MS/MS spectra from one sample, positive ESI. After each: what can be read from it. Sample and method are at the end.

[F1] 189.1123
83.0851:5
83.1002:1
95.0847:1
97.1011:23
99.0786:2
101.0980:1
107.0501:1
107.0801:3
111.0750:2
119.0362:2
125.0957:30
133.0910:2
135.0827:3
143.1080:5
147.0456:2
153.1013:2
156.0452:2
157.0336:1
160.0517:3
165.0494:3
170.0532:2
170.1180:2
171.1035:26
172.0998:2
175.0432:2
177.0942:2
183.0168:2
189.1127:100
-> [M+H]+ of C9H16O4; best candidate, uncertain: Azelaic acid, O=C(O)CCCCCCCC(=O)O. Likely class: Fatty Acyls. A better scan would help confirm this. Observed at 2.9 min.
Peak formulas, by exact mass: 189.1127 C9H17O4+ precursor; 125.0957 C8H13O+ (loss of CH2O2 + H2O); 97.1011 C7H13+ (loss of C2H4O4); 95.0847 C7H11+ (loss of C2H6O4); 83.0851 C6H11+ (loss of C3H6O4)
Candidates for C9H16O4 [M+H]+, with the chance of each: Azelaic acid, O=C(O)CCCCCCCC(=O)O 0.50; other 0.50

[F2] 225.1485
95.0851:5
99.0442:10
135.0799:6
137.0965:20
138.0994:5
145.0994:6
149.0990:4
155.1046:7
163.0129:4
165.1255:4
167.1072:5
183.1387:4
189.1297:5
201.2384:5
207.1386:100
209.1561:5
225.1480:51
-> Ion C13H21O3+, likely [M+H]+ of C13H20O3; structure open. Observed at 2.9 min.
Peak formulas, by exact mass: 225.1480 C13H21O3+ precursor; 207.1386 C13H19O2+ (loss of H2O); 167.1072 C10H15O2+ (loss of C3H6O); 137.0965 C9H13O+ (loss of C4H8O2); 135.0799 C9H11O+ (loss of C4H10O2); 99.0442 C5H7O2+ (loss of C8H14O); 95.0851 C7H11+ (loss of C6H10O3)
Candidates for C13H20O3 [M+H]+, with the chance of each: Annuionone A, CC(=O)CCC1C2(C)COC1(C)CC(=O)C2 0.19; CC1C=CC2(O)C(C)(C)CC(=O)CC2(C)O1 0.06; CC(=O)C1C(C)C2(CCC1(C)C)OC=CO2 0.05; other 0.70

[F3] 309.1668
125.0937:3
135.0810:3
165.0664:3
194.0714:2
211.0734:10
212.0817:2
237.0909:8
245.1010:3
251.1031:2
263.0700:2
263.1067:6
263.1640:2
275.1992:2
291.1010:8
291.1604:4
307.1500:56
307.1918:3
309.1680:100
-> Tentative composition C15H26NaO5+. A better scan would help confirm this. Observed at 2.9 min.

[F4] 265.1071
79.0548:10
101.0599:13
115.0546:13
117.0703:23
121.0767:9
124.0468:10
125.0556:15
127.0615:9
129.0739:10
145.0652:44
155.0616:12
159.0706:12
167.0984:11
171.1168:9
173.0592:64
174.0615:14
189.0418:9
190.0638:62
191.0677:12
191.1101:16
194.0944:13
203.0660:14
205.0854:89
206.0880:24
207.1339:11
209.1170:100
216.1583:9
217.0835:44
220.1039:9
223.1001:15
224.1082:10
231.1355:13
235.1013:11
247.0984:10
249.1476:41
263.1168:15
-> Ion formula C14H17O5+; adduct and structure open. Observed at 2.9 min.

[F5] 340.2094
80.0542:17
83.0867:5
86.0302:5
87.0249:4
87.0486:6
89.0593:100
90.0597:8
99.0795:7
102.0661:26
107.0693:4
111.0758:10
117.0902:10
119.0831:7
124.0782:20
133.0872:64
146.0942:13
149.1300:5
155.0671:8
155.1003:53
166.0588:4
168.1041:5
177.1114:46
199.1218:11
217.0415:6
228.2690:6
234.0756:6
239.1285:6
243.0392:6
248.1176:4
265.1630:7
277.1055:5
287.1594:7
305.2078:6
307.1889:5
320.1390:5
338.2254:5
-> Low-mass fragments fit 102.0661 C3H8N3O+, 89.0593 C4H9O2+. Observed at 2.9 min.

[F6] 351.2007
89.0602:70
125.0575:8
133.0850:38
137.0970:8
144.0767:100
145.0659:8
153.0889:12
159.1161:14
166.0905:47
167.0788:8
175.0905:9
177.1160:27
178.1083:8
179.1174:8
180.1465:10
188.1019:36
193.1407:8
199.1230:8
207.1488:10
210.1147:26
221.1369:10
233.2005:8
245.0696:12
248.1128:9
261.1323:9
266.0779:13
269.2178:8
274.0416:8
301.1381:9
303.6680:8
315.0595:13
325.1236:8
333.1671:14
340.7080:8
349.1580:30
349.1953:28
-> Low-mass fragments fit 144.0767 C5H10N3O2+, 89.0602 C4H9O2+. Observed at 2.9 min.

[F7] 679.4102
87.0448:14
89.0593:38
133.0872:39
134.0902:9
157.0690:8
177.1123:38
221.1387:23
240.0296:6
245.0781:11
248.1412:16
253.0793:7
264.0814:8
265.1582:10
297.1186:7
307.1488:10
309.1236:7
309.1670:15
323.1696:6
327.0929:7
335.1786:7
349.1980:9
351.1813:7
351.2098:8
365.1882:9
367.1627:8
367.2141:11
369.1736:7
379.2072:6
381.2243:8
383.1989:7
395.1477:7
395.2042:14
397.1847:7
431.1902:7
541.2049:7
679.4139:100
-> Tentative composition C30H63O16+. Observed at 2.9 min.

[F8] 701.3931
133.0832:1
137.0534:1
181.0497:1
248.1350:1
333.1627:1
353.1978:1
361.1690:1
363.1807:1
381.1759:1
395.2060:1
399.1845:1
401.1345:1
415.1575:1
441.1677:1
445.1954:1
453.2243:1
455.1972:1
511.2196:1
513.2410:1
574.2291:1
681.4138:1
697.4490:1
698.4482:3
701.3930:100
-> Tentative composition C30H62NaO16+. Another ion of the same compound would help confirm this. Observed at 2.9 min.
